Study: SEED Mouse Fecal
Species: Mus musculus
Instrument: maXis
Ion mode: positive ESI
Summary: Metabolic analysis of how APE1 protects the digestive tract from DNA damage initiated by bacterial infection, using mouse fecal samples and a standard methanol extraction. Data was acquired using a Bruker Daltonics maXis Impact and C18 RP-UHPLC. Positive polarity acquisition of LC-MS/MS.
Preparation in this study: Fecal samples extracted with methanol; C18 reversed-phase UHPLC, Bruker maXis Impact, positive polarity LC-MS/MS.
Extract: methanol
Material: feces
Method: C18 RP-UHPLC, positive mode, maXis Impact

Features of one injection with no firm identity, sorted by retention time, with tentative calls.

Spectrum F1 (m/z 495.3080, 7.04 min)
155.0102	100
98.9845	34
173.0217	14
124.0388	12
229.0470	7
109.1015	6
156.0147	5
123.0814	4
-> Tentatively the lipid LPG O-18:2 (C24H47O8P, [M+H]+). Estimated probability 0.57.
Peak formulas, by exact mass: 98.9845: H4O4P+; 109.1015: C8H13+; 123.0814: C8H11O+; 155.0102: C3H8O5P+; 173.0217: C3H10O6P+; 229.0470: C6H14O7P+

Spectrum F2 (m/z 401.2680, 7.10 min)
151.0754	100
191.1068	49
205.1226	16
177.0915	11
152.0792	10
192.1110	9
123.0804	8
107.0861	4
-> [M+H]+ of C25H36O4; best candidate, uncertain: 11'-carboxy-gamma-tocotrienol, CC(=CCCC1(C)CCc2cc(O)c(C)c(C)c2O1)CCC=C(C)CCC(=O)O. Likely class: Prenol lipids. Estimated probability 0.56.
Peak formulas, by exact mass: 107.0861: C8H11+; 123.0804: C8H11O+; 151.0754: C9H11O2+; 177.0915: C11H13O2+; 191.1068: C12H15O2+; 205.1226: C13H17O2+ loss of C12H20O2
Possible structures for C25H36O4 [M+H]+ (probability): 11'-carboxy-gamma-tocotrienol, CC(=CCCC1(C)CCc2cc(O)c(C)c(C)c2O1)CCC=C(C)CCC(=O)O, p=0.56; not listed, p=0.44

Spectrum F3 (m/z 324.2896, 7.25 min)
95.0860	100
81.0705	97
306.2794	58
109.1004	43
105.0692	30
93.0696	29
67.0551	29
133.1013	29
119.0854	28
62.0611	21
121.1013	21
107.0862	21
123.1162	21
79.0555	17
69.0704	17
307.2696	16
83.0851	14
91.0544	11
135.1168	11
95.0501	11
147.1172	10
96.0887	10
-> Likely formula C20H37NO2 ([M+H]+, ion C20H38NO2+). Estimated probability 0.98.
Peak formulas, by exact mass: 62.0611: C2H8NO+; 67.0551: C5H7+; 69.0704: C5H9+; 79.0555: C6H7+; 81.0705: C6H9+; 83.0851: C6H11+; 91.0544: C7H7+; 93.0696: C7H9+; 95.0501: C6H7O+; 95.0860: C7H11+; 105.0692: C8H9+; 107.0862: C8H11+; 109.1004: C8H13+; 119.0854: C9H11+; 121.1013: C9H13+; 123.1162: C9H15+; 133.1013: C10H13+ loss of C10H25NO2; 135.1168: C10H15+ loss of C10H23NO2; 147.1172: C11H15+ loss of C9H23NO2; 306.2794: C20H36NO+ loss of H2O

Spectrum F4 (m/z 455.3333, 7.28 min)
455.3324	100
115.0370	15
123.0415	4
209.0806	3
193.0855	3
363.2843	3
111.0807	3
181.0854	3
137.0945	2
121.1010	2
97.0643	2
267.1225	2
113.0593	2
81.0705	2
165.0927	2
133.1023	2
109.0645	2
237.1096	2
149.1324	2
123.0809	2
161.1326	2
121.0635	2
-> Tentative composition C24H48NaO6+. A better scan would help confirm this. Estimated probability 0.78.
Peak formulas, by exact mass: 81.0705: C6H9+; 97.0643: C6H9O+; 109.0645: C7H9O+; 111.0807: C7H11O+; 113.0593: C6H9O2+; 115.0370: C3H8NaO3+; 121.0635: C6H10NaO+; 121.1010: C9H13+; 123.0415: C5H8NaO2+; 123.0809: C8H11O+; 133.1023: C10H13+; 137.0945: C7H14NaO+; 149.1324: C11H17+; 161.1326: C12H17+; 181.0854: C10H13O3+; 455.3324: C24H48NaO6+ (precursor)

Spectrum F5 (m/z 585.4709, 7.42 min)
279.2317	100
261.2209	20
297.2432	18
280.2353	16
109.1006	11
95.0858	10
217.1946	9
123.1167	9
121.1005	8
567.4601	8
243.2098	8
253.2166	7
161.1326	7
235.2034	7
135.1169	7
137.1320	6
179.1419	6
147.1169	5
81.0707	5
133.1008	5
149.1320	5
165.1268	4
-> Tentative composition C34H65O7+.
Peak formulas, by exact mass: 81.0707: C6H9+; 95.0858: C7H11+; 109.1006: C8H13+; 121.1005: C9H13+; 123.1167: C9H15+; 133.1008: C10H13+; 135.1169: C10H15+; 137.1320: C10H17+; 147.1169: C11H15+; 149.1320: C11H17+; 161.1326: C12H17+; 165.1268: C11H17O+; 217.1946: C16H25+; 243.2098: C18H27+; 253.2166: C16H29O2+; 261.2209: C18H29O+; 279.2317: C18H31O2+; 297.2432: C18H33O3+; 567.4601: C34H63O6+ loss of H2O

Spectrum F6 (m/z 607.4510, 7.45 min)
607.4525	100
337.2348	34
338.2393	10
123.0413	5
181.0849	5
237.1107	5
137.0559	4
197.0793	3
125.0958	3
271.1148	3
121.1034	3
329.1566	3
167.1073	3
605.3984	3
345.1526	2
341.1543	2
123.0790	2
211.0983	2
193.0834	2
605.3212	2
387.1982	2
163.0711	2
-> Tentative composition C34H64NaO7+. A better scan would help confirm this. Estimated probability 0.71.
Peak formulas, by exact mass: 123.0413: C5H8NaO2+; 123.0790: C6H12NaO+; 125.0958: C8H13O+; 167.1073: C10H15O2+; 181.0849: C8H14NaO3+; 193.0834: C9H14NaO3+; 197.0793: C8H14NaO4+; 211.0983: C11H15O4+; 237.1107: C11H18NaO4+; 271.1148: C11H20NaO6+; 337.2348: C18H34NaO4+; 607.4525: C34H64NaO7+ (precursor)

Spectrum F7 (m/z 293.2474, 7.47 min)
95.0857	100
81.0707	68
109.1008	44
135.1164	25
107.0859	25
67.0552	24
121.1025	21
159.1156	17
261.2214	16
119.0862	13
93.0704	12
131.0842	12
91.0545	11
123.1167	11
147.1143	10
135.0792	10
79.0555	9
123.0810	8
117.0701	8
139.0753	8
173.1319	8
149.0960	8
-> Tentatively the lipid FA 18:3 methyl ester (C19H32O2, [M+H]+). Estimated probability 0.81.
Peak formulas, by exact mass: 67.0552: C5H7+; 79.0555: C6H7+; 81.0707: C6H9+; 91.0545: C7H7+; 93.0704: C7H9+; 95.0857: C7H11+ loss of C12H22O2; 107.0859: C8H11+ loss of C11H22O2; 109.1008: C8H13+ loss of C11H20O2; 117.0701: C9H9+ loss of C10H24O2; 119.0862: C9H11+ loss of C10H22O2; 121.1025: C9H13+ loss of C10H20O2; 123.0810: C8H11O+ loss of C11H22O; 123.1167: C9H15+ loss of C10H18O2; 135.1164: C10H15+ loss of C9H18O2; 139.0753: C8H11O2+ loss of C11H22; 149.0960: C10H13O+ loss of C9H20O; 261.2214: C18H29O+ loss of CH4O

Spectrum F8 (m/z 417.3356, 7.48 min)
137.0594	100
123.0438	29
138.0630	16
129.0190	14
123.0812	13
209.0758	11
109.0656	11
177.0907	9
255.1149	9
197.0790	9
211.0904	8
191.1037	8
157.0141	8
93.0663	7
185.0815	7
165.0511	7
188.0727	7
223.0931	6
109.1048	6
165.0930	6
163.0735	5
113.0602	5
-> Composition C27H45O3+; not identified further. A better scan would help confirm this. Estimated probability 0.97.
Peak formulas, by exact mass: 109.0656: C7H9O+; 113.0602: C6H9O2+; 123.0438: C7H7O2+; 123.0812: C8H11O+; 137.0594: C8H9O2+; 177.0907: C11H13O2+
Possible structures for C27H44O3 [M+H]+ (probability): Secalciferol, C=C1CCC(O)CC1=CC=C1CCCC2(C)C1CCC2C(C)CCC(O)C(C)(C)O, p=0.10; not listed, p=0.90
